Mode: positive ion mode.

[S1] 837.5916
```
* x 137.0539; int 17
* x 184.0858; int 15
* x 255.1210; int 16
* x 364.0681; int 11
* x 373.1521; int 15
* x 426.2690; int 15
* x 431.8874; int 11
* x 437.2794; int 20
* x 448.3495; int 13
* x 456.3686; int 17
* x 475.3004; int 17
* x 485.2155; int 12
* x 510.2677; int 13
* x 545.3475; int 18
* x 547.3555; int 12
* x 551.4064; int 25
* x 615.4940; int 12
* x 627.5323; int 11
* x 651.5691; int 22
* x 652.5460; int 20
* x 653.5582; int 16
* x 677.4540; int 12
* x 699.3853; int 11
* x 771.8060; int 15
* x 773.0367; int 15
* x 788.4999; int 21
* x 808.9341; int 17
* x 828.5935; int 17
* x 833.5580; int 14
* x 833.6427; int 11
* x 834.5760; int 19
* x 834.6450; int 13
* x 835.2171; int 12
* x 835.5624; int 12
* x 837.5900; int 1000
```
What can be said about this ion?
Ion formula probably C42H86NaO14+. This ion alone may not settle the call. Eluted at 456 s.

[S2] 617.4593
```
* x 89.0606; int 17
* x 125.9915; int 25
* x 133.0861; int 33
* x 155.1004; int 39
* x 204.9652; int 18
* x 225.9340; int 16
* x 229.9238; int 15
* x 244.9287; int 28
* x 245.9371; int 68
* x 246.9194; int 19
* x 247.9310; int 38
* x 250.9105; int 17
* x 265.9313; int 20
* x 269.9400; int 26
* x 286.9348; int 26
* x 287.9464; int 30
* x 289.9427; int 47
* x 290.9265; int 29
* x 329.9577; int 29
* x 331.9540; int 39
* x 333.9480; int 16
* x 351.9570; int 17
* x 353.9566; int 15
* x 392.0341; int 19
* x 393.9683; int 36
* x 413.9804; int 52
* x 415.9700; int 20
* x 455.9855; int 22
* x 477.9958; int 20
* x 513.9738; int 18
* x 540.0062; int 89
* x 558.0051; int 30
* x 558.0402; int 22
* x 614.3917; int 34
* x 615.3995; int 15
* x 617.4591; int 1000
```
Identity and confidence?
Ion formula probably C32H66NaO9+. This ion alone may not settle the call. Eluted at 464 s.

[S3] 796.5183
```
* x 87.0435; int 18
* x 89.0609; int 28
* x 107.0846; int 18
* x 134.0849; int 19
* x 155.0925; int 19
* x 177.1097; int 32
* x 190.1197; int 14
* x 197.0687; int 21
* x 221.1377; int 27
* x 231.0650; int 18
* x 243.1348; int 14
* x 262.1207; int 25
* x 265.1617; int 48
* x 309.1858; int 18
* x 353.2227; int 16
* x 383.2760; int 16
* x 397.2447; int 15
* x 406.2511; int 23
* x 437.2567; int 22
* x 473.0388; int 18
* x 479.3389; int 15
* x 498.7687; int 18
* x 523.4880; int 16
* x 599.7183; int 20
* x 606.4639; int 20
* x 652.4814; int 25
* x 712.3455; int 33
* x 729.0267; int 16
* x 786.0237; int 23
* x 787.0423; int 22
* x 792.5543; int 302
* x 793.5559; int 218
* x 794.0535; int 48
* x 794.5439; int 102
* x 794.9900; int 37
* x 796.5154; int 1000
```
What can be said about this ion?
Small ions: 155.0925 C6H11N4O+, 107.0846 C8H11+, 87.0435 C4H7O2+. No formula scored well. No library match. Eluted at 471 s.

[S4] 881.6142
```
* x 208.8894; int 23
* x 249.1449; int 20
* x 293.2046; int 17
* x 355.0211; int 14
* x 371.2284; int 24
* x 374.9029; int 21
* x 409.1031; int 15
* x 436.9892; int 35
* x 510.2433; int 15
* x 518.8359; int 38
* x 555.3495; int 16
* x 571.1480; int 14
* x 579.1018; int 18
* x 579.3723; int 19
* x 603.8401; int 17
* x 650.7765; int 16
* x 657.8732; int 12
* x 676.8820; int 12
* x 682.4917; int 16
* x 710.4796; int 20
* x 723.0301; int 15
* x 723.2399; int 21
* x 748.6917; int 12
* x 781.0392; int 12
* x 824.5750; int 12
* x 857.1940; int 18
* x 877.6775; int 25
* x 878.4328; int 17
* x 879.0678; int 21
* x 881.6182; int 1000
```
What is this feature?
Ion formula probably C44H90NaO15+. This ion alone may not settle the call. Eluted at 454 s.

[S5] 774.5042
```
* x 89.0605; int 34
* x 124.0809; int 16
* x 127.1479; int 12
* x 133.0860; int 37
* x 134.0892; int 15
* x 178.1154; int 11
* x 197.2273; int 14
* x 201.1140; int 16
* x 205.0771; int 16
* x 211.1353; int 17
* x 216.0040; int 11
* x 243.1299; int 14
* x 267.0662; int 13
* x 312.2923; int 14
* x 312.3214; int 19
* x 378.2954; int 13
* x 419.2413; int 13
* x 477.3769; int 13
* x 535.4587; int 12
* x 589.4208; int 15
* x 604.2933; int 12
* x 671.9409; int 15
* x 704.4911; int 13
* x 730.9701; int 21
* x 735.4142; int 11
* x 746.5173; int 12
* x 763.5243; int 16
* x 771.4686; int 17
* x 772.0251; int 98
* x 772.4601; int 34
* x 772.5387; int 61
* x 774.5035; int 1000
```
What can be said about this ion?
Small ions: 133.0860 C6H13O3+, 127.1479 C9H19+. No formula scored well. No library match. Eluted at 473 s.

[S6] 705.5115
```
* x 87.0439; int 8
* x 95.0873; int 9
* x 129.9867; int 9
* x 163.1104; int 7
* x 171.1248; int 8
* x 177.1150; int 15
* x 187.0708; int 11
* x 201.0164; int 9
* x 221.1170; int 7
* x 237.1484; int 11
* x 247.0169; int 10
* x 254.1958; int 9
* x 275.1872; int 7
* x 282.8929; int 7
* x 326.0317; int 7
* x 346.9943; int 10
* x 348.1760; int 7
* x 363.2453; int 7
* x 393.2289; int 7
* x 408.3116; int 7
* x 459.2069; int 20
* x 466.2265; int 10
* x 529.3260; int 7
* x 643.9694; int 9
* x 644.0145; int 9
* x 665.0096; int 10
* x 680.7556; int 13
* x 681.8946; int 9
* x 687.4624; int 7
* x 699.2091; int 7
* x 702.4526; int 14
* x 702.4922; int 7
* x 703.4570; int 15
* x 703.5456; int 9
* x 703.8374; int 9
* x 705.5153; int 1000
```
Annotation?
Ion formula probably C36H74NaO11+. This ion alone may not settle the call. Eluted at 459 s.

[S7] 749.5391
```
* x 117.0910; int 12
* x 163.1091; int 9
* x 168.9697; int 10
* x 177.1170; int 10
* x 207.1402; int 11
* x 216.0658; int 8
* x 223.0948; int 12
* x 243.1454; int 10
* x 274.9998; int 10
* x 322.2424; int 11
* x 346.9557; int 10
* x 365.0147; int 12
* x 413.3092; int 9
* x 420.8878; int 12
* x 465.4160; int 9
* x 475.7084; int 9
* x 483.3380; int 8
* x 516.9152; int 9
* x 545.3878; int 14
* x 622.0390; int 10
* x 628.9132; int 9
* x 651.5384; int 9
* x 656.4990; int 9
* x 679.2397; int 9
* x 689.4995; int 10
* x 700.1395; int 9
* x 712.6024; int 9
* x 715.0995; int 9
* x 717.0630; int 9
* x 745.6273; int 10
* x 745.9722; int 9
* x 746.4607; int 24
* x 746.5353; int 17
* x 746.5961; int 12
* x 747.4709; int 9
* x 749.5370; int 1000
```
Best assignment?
Ion formula probably C38H78NaO12+. This ion alone may not settle the call. Eluted at 458 s.

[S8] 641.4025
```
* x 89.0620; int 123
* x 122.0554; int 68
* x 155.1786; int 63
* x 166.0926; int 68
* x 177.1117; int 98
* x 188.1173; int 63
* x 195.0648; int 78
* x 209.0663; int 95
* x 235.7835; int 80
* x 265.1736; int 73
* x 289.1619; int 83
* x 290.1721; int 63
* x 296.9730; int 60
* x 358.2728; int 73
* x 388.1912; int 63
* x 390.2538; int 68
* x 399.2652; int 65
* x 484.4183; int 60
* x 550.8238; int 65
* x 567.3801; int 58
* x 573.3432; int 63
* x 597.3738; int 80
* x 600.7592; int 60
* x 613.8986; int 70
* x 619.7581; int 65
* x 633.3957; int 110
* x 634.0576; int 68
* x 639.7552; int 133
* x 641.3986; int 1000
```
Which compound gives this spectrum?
Ion formula probably C36H58NaO8+. Eluted at 466 s.

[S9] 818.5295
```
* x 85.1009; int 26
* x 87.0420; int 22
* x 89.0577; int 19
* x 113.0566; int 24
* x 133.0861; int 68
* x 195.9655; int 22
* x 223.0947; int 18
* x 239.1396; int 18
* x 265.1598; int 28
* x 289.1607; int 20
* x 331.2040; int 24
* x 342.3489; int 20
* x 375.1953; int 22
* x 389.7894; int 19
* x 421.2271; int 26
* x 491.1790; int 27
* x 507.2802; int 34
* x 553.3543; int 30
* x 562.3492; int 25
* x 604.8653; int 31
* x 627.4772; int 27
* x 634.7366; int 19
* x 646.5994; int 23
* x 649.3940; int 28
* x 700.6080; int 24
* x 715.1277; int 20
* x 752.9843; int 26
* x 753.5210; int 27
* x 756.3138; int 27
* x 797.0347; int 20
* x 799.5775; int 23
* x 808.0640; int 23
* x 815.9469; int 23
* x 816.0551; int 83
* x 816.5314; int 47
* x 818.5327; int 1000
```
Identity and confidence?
Ion formula probably C46H77NO9P+. This scan alone may not settle the call. Eluted at 471 s.

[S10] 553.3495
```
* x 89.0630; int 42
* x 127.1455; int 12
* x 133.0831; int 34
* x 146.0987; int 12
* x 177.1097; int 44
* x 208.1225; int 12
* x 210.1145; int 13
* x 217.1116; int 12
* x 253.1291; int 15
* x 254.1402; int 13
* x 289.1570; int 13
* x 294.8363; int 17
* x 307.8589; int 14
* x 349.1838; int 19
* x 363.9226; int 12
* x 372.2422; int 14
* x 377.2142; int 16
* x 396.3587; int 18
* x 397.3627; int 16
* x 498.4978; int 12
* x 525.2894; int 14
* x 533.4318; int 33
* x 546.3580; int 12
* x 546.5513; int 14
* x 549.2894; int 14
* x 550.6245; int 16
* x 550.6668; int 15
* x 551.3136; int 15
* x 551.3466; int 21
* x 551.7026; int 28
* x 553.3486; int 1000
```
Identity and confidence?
Ion formula probably C32H50NaO6+. This scan alone may not settle the call. Eluted at 471 s.

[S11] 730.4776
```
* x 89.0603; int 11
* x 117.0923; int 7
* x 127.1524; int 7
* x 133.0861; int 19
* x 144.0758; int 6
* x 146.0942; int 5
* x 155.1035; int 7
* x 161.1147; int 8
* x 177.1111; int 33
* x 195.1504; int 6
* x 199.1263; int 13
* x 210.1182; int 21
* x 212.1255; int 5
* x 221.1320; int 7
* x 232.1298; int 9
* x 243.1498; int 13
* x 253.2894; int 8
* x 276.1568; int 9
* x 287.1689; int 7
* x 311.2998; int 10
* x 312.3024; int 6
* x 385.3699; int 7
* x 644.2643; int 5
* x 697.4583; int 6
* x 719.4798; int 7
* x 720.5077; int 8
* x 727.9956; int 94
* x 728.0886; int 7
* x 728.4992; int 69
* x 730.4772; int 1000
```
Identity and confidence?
Small ions: 144.0758 C5H10N3O2+, 133.0861 C6H13O3+. No formula scored well. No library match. Eluted at 474 s.

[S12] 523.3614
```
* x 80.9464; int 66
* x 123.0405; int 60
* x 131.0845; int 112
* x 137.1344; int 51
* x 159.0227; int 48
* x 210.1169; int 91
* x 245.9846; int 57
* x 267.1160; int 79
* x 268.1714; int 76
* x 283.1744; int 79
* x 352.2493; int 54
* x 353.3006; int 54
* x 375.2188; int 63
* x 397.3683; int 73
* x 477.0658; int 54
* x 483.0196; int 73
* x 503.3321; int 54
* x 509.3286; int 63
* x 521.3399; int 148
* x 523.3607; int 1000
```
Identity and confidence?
Ion formula probably C28H52NaO7+. This scan alone may not settle the call. Eluted at 457 s.

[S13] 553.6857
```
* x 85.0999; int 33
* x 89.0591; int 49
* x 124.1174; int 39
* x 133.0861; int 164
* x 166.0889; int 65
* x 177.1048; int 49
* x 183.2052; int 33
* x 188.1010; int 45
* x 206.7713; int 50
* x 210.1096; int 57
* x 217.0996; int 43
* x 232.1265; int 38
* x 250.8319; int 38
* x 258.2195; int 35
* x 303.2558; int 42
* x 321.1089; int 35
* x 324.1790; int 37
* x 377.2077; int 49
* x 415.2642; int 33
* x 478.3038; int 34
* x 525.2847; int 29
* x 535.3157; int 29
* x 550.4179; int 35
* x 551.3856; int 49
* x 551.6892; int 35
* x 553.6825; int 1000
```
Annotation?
Small ions: 133.0861 C6H13O3+, 89.0591 C4H9O2+. No formula scored well. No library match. Eluted at 469 s.

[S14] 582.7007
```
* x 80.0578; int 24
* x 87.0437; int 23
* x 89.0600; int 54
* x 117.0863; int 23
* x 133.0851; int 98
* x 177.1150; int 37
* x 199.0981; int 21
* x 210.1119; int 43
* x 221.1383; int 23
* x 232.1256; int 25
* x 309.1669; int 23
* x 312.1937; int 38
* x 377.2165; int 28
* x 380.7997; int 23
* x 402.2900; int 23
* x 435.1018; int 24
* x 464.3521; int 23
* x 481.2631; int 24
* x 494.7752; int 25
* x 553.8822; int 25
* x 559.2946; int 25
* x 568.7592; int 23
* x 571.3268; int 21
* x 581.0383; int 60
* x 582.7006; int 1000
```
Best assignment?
Small ions: 89.0600 C4H9O2+, 87.0437 C4H7O2+. No formula scored well. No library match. Eluted at 469 s.

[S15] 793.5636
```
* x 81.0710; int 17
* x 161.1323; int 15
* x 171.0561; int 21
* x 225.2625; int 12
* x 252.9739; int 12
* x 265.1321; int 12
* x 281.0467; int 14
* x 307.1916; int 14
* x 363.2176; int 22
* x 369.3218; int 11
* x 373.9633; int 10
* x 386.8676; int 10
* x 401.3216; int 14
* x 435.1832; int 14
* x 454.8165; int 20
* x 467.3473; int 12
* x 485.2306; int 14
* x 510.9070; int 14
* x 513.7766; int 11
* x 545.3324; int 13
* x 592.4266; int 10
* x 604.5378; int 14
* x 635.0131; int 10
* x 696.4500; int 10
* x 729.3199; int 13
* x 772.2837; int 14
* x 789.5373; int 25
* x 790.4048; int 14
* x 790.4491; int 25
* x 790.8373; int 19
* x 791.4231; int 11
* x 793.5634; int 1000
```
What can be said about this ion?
Ion formula probably C40H82NaO13+. This ion alone may not settle the call. Eluted at 456 s.
